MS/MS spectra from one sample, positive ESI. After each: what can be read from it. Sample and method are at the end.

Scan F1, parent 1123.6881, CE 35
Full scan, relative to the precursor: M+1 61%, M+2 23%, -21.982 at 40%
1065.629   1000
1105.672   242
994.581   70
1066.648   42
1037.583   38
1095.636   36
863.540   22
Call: Tentative composition C60H92N8NaO11+. Estimated probability 0.61. Retention time: 3328 s.
Peak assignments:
1105.672: C60H90N8NaO10+

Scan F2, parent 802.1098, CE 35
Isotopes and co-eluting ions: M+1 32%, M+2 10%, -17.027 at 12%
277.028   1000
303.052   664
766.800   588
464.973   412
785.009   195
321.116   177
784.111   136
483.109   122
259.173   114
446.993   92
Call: Tentative composition C34H28NO22+. Estimated probability 0.53. Retention time: 1174 s.
Peak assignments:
303.052: C15H11O7+
Structure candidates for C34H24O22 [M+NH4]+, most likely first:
Pedunculagin, O=C1OCC2OC(O)C3OC(=O)c4cc(O)c(O)c(O)c4-c4c(cc(O)c(O)c4O)C(=O)OC3C2OC(=O)c2cc(O)c(O)c(O)c2-c2c1cc(O)c(O)c2O 28%
other 72%

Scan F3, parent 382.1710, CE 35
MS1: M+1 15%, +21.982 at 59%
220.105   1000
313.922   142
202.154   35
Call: [M+H]+ of C16H23N5O6; a weak lead is Zeatin-o-glucoside, CC(=CCNc1ncnc2nc[nH]c12)COC1OC(CO)C(O)C(O)C1O or something close to it. A better scan would help confirm this. Estimated probability 0.56. Retention time: 1025 s.
Structure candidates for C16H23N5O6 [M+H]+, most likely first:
Zeatin-o-glucoside, CC(=CCNc1ncnc2nc[nH]c12)COC1OC(CO)C(O)C(O)C1O 56%
zeatin-7-N-glucoside, CC(=CCNc1ncnc2ncn(C3OC(CO)C(O)C(O)C3O)c12)CO 3%
other 41%

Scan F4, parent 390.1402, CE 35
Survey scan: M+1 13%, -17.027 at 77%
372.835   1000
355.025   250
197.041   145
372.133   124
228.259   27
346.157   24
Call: Tentative composition C16H24NO10+. Another ion of the same compound would help confirm this. Some main peaks are unassigned, so the spectrum may be mixed. Retention time: 1688 s.

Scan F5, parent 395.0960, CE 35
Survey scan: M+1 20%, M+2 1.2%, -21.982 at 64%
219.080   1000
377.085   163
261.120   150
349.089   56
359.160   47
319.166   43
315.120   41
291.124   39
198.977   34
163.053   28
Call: Tentative composition C16H20NaO10+. A better scan would help confirm this. Estimated probability 0.75. Retention time: 1684 s.
Peak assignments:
349.089: C15H18NaO8+
377.085: C16H18NaO9+
Structure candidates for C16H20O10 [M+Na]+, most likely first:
O=C(OCC(O)COC1OC(C(=O)O)C(O)C(O)C1O)c1ccccc1 20%
other 80%

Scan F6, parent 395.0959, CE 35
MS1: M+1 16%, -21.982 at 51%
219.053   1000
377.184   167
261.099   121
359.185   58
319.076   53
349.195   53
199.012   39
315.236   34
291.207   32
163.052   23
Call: Tentative composition C16H20NaO10+. A better scan would help confirm this. Some main peaks are unassigned, so the spectrum may be mixed. Retention time: 1690 s.

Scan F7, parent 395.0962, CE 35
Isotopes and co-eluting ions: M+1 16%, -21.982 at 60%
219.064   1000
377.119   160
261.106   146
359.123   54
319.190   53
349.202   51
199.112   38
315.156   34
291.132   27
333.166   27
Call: Tentative composition C16H20NaO10+. A better scan would help confirm this. Estimated probability 0.75. Retention time: 1692 s.
Peak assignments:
219.064: C10H12NaO4+
Structure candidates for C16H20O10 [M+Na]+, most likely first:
O=C(OCC(O)COC1OC(C(=O)O)C(O)C(O)C1O)c1ccccc1 20%
other 80%

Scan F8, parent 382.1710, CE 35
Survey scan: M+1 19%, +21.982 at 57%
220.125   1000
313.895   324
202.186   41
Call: Tentative composition C16H24N5O6+. A better scan would help confirm this. Retention time: 1019 s.

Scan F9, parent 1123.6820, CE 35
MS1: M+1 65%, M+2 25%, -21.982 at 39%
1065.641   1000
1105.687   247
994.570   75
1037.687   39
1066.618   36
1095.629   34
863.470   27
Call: Tentative composition C60H92N8NaO11+. Another ion of the same compound would help confirm this. Retention time: 3295 s.

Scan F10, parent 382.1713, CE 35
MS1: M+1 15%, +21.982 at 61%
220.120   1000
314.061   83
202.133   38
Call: [M+H]+ of C16H23N5O6; a weak lead is Zeatin-o-glucoside, CC(=CCNc1ncnc2nc[nH]c12)COC1OC(CO)C(O)C(O)C1O or something close to it. A better scan would help confirm this. Estimated probability 0.56. Retention time: 1030 s.
Peak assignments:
220.120: C10H14N5O+
Structure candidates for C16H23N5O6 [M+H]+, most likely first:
Zeatin-o-glucoside, CC(=CCNc1ncnc2nc[nH]c12)COC1OC(CO)C(O)C(O)C1O 56%
zeatin-7-N-glucoside, CC(=CCNc1ncnc2ncn(C3OC(CO)C(O)C(O)C3O)c12)CO 3%
other 41%

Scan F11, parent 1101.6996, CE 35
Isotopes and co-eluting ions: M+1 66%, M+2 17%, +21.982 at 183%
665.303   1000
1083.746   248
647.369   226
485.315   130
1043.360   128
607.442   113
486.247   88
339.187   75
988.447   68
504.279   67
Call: [M+H]+ of C60H92N8O11; a weak lead is Aureobasidin A, CCC(C)C1NC(=O)C2CCCN2C(=O)C(Cc2ccccc2)N(C)C(=O)C(Cc2ccccc2)NC(=O)C(C(C)C)N(C)C(=O)C(C(C)CC)OC(=O)C(C(C)(C)O)N(C)C(=O)C(CC(C)C)NC(=O)C(C(C)C)N(C)C1=O or something close to it. Estimated probability 0.57. Retention time: 3388 s.
Structure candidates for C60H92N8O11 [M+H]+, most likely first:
Aureobasidin A, CCC(C)C1NC(=O)C2CCCN2C(=O)C(Cc2ccccc2)N(C)C(=O)C(Cc2ccccc2)NC(=O)C(C(C)C)N(C)C(=O)C(C(C)CC)OC(=O)C(C(C)(C)O)N(C)C(=O)C(CC(C)C)NC(=O)C(C(C)C)N(C)C1=O 57%
other 43%

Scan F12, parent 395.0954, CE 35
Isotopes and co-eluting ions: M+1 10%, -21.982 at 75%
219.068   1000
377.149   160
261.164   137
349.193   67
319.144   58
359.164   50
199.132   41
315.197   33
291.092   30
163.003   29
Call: Tentative composition C16H20NaO10+. A better scan would help confirm this. Retention time: 1680 s.

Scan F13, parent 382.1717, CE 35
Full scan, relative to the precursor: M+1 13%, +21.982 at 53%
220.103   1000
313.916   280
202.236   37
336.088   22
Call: [M+H]+ of C16H23N5O6; a weak lead is Zeatin-o-glucoside, CC(=CCNc1ncnc2nc[nH]c12)COC1OC(CO)C(O)C(O)C1O or something close to it. A better scan would help confirm this. Estimated probability 0.56. Retention time: 1021 s.
Peak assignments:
220.103: C6H14N5O4+
Structure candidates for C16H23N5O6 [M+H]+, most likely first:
Zeatin-o-glucoside, CC(=CCNc1ncnc2nc[nH]c12)COC1OC(CO)C(O)C(O)C1O 56%
zeatin-7-N-glucoside, CC(=CCNc1ncnc2ncn(C3OC(CO)C(O)C(O)C3O)c12)CO 3%
other 41%

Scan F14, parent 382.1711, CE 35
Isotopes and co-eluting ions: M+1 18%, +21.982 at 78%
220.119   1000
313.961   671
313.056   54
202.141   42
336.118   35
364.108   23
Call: [M+H]+ of C16H23N5O6; a weak lead is Zeatin-o-glucoside, CC(=CCNc1ncnc2nc[nH]c12)COC1OC(CO)C(O)C(O)C1O or something close to it. A better scan would help confirm this. Estimated probability 0.56. Retention time: 1036 s.
Peak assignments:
220.119: C10H14N5O+
Structure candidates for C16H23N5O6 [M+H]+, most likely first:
Zeatin-o-glucoside, CC(=CCNc1ncnc2nc[nH]c12)COC1OC(CO)C(O)C(O)C1O 56%
zeatin-7-N-glucoside, CC(=CCNc1ncnc2ncn(C3OC(CO)C(O)C(O)C3O)c12)CO 3%
other 41%

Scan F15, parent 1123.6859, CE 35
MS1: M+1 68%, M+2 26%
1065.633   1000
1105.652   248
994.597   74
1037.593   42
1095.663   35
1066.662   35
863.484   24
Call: Tentative composition C60H92N8NaO11+. Estimated probability 0.63. Retention time: 2986 s.
Peak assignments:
1037.593: C56H82N6NaO11+
Structure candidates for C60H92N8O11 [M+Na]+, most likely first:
Aureobasidin A, CCC(C)C1NC(=O)C2CCCN2C(=O)C(Cc2ccccc2)N(C)C(=O)C(Cc2ccccc2)NC(=O)C(C(C)C)N(C)C(=O)C(C(C)CC)OC(=O)C(C(C)(C)O)N(C)C(=O)C(CC(C)C)NC(=O)C(C(C)C)N(C)C1=O 30%
other 70%

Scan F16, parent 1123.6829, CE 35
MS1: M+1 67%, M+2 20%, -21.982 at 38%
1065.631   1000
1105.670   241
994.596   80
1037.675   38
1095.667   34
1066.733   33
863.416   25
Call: [M+Na]+ of C60H92N8O11; a weak lead is Aureobasidin A, CCC(C)C1NC(=O)C2CCCN2C(=O)C(Cc2ccccc2)N(C)C(=O)C(Cc2ccccc2)NC(=O)C(C(C)C)N(C)C(=O)C(C(C)CC)OC(=O)C(C(C)(C)O)N(C)C(=O)C(CC(C)C)NC(=O)C(C(C)C)N(C)C1=O or something close to it. Another ion of the same compound would help confirm this. Estimated probability 0.51. Retention time: 3288 s.
Peak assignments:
1105.670: C60H90N8NaO10+

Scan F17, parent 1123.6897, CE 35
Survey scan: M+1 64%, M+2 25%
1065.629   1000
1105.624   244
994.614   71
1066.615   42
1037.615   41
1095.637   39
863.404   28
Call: Tentative composition C60H92N8NaO11+. Estimated probability 0.62. Retention time: 2976 s.
Peak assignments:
1066.615: C57H85N7NaO11+
Structure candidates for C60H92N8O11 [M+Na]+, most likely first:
Aureobasidin A, CCC(C)C1NC(=O)C2CCCN2C(=O)C(Cc2ccccc2)N(C)C(=O)C(Cc2ccccc2)NC(=O)C(C(C)C)N(C)C(=O)C(C(C)CC)OC(=O)C(C(C)(C)O)N(C)C(=O)C(CC(C)C)NC(=O)C(C(C)C)N(C)C1=O 30%
other 70%

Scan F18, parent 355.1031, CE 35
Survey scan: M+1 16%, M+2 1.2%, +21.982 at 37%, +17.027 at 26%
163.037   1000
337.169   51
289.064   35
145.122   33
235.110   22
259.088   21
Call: [M+H]+ of C16H18O9; best candidate, uncertain: Chlorogenic Acid, O=C(C=Cc1ccc(O)c(O)c1)OC1CC(O)(C(=O)O)CC(O)C1O. Some main peaks are unassigned, so the spectrum may be mixed. Retention time: 1442 s.

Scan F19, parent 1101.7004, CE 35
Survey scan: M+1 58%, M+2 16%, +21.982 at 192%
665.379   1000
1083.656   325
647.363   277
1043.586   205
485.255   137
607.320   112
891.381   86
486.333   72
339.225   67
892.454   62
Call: [M+H]+ of C60H92N8O11; a weak lead is Aureobasidin A, CCC(C)C1NC(=O)C2CCCN2C(=O)C(Cc2ccccc2)N(C)C(=O)C(Cc2ccccc2)NC(=O)C(C(C)C)N(C)C(=O)C(C(C)CC)OC(=O)C(C(C)(C)O)N(C)C(=O)C(CC(C)C)NC(=O)C(C(C)C)N(C)C1=O or something close to it. Estimated probability 0.57. Retention time: 3353 s.
Structure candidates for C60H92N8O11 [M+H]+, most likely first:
Aureobasidin A, CCC(C)C1NC(=O)C2CCCN2C(=O)C(Cc2ccccc2)N(C)C(=O)C(Cc2ccccc2)NC(=O)C(C(C)C)N(C)C(=O)C(C(C)CC)OC(=O)C(C(C)(C)O)N(C)C(=O)C(CC(C)C)NC(=O)C(C(C)C)N(C)C1=O 57%
other 43%

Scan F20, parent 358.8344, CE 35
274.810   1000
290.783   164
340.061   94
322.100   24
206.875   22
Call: Likely inorganic or metal-containing ion. Estimated probability 0.65. Retention time: 335 s.

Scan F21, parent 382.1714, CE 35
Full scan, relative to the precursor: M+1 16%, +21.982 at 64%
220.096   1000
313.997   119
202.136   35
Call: [M+H]+ of C16H23N5O6; a weak lead is Zeatin-o-glucoside, CC(=CCNc1ncnc2nc[nH]c12)COC1OC(CO)C(O)C(O)C1O or something close to it. A better scan would help confirm this. Estimated probability 0.56. Retention time: 1032 s.
Peak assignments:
220.096: C12H14NO3+
Structure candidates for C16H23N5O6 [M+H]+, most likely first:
Zeatin-o-glucoside, CC(=CCNc1ncnc2nc[nH]c12)COC1OC(CO)C(O)C(O)C1O 56%
zeatin-7-N-glucoside, CC(=CCNc1ncnc2ncn(C3OC(CO)C(O)C(O)C3O)c12)CO 3%
other 41%

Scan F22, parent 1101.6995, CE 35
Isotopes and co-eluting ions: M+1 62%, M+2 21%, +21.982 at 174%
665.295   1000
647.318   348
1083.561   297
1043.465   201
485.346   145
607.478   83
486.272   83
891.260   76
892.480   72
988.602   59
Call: [M+H]+ of C60H92N8O11; a weak lead is Aureobasidin A, CCC(C)C1NC(=O)C2CCCN2C(=O)C(Cc2ccccc2)N(C)C(=O)C(Cc2ccccc2)NC(=O)C(C(C)C)N(C)C(=O)C(C(C)CC)OC(=O)C(C(C)(C)O)N(C)C(=O)C(CC(C)C)NC(=O)C(C(C)C)N(C)C1=O or something close to it. Estimated probability 0.55. Retention time: 3200 s.
Peak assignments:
892.480: C46H66N7O11+
988.602: C55H82N5O11+
Structure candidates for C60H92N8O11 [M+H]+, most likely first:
Aureobasidin A, CCC(C)C1NC(=O)C2CCCN2C(=O)C(Cc2ccccc2)N(C)C(=O)C(Cc2ccccc2)NC(=O)C(C(C)C)N(C)C(=O)C(C(C)CC)OC(=O)C(C(C)(C)O)N(C)C(=O)C(CC(C)C)NC(=O)C(C(C)C)N(C)C1=O 34%
other 66%

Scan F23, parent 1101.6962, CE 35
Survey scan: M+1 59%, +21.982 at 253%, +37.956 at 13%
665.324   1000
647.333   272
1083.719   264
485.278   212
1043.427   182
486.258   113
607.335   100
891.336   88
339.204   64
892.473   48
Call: [M+H]+ of C60H92N8O11; a weak lead is Aureobasidin A, CCC(C)C1NC(=O)C2CCCN2C(=O)C(Cc2ccccc2)N(C)C(=O)C(Cc2ccccc2)NC(=O)C(C(C)C)N(C)C(=O)C(C(C)CC)OC(=O)C(C(C)(C)O)N(C)C(=O)C(CC(C)C)NC(=O)C(C(C)C)N(C)C1=O or something close to it. Estimated probability 0.55. Retention time: 3383 s.
Structure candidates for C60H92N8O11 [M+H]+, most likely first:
Aureobasidin A, CCC(C)C1NC(=O)C2CCCN2C(=O)C(Cc2ccccc2)N(C)C(=O)C(Cc2ccccc2)NC(=O)C(C(C)C)N(C)C(=O)C(C(C)CC)OC(=O)C(C(C)(C)O)N(C)C(=O)C(CC(C)C)NC(=O)C(C(C)C)N(C)C1=O 34%
other 66%

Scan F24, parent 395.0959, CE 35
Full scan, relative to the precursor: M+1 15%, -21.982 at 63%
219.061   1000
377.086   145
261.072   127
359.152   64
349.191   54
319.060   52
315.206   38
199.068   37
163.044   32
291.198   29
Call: Tentative composition C16H20NaO10+. Estimated probability 0.77. Retention time: 1688 s.
Peak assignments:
219.061: C10H12NaO4+
261.072: C12H14NaO5+
377.086: C16H18NaO9+
Structure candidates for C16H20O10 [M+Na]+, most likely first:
O=C(OCC(O)COC1OC(C(=O)O)C(O)C(O)C1O)c1ccccc1 27%
other 73%

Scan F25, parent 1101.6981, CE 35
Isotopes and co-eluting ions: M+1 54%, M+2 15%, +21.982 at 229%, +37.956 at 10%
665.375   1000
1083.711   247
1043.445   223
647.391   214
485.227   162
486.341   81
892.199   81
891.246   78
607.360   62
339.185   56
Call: [M+H]+ of C60H92N8O11; a weak lead is Aureobasidin A, CCC(C)C1NC(=O)C2CCCN2C(=O)C(Cc2ccccc2)N(C)C(=O)C(Cc2ccccc2)NC(=O)C(C(C)C)N(C)C(=O)C(C(C)CC)OC(=O)C(C(C)(C)O)N(C)C(=O)C(CC(C)C)NC(=O)C(C(C)C)N(C)C1=O or something close to it. Estimated probability 0.57. Retention time: 3370 s.

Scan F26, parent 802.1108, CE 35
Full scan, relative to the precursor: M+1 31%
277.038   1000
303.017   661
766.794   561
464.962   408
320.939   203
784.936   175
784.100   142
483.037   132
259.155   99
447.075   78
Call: Tentative composition C34H28NO22+. Estimated probability 0.64. Retention time: 1215 s.
Peak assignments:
320.939: CH5O19+
784.100: C34H26NO21+

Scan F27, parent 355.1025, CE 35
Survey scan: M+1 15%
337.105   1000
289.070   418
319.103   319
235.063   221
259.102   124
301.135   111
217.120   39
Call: Tentative composition C16H19O9+. Some main peaks are unassigned, so the spectrum may be mixed. Retention time: 1368 s.

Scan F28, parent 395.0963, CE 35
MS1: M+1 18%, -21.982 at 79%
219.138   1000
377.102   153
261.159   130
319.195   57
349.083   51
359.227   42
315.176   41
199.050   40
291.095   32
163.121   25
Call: Tentative composition C16H20NaO10+. A better scan would help confirm this. Estimated probability 0.75. Retention time: 1682 s.
Structure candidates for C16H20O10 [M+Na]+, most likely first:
O=C(OCC(O)COC1OC(C(=O)O)C(O)C(O)C1O)c1ccccc1 20%
other 80%

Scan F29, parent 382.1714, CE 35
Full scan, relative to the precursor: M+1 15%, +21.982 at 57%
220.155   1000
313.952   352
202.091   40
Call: [M+H]+ of C16H23N5O6; a weak lead is Zeatin-o-glucoside, CC(=CCNc1ncnc2nc[nH]c12)COC1OC(CO)C(O)C(O)C1O or something close to it. A better scan would help confirm this. Estimated probability 0.56. Retention time: 1034 s.
Structure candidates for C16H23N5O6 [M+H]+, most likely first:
Zeatin-o-glucoside, CC(=CCNc1ncnc2nc[nH]c12)COC1OC(CO)C(O)C(O)C1O 56%
zeatin-7-N-glucoside, CC(=CCNc1ncnc2ncn(C3OC(CO)C(O)C(O)C3O)c12)CO 3%
other 41%

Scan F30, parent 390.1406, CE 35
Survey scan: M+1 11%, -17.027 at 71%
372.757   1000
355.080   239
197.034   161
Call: Tentative composition C16H24NO10+. Another ion of the same compound would help confirm this. Some main peaks are unassigned, so the spectrum may be mixed. Retention time: 1687 s.

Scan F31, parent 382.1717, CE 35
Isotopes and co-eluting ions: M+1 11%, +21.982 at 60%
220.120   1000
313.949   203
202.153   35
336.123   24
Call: [M+H]+ of C16H23N5O6; a weak lead is Zeatin-o-glucoside, CC(=CCNc1ncnc2nc[nH]c12)COC1OC(CO)C(O)C(O)C1O or something close to it. A better scan would help confirm this. Estimated probability 0.56. Retention time: 1023 s.
Peak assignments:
220.120: C10H14N5O+
Structure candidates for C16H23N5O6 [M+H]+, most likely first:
Zeatin-o-glucoside, CC(=CCNc1ncnc2nc[nH]c12)COC1OC(CO)C(O)C(O)C1O 56%
zeatin-7-N-glucoside, CC(=CCNc1ncnc2ncn(C3OC(CO)C(O)C(O)C3O)c12)CO 3%
other 41%

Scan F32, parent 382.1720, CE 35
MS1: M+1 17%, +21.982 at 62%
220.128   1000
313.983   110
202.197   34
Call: [M+H]+ of C16H23N5O6; a weak lead is Zeatin-o-glucoside, CC(=CCNc1ncnc2nc[nH]c12)COC1OC(CO)C(O)C(O)C1O or something close to it. A better scan would help confirm this. Estimated probability 0.56. Retention time: 1027 s.
Peak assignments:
220.128: C8H18N3O4+
Structure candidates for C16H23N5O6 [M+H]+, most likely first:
Zeatin-o-glucoside, CC(=CCNc1ncnc2nc[nH]c12)COC1OC(CO)C(O)C(O)C1O 56%
zeatin-7-N-glucoside, CC(=CCNc1ncnc2ncn(C3OC(CO)C(O)C(O)C3O)c12)CO 3%
other 41%

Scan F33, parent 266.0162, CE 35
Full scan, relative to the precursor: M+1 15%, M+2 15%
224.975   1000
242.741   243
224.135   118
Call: Likely inorganic or metal-containing ion. A better scan would help confirm this. Estimated probability 0.78. Retention time: 313 s.

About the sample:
Study organism: Eucalyptus camaldulensis
MS platform: LTQ-FT (Thermo Fisher Scientific)
Run details: isolate: KDRI2022_SE32_EC0001; organism: Eucalyptus camaldulensis; tissue: leaf
Data set: Eucalyptus camaldulensis leaf metabolite analysis
Accession: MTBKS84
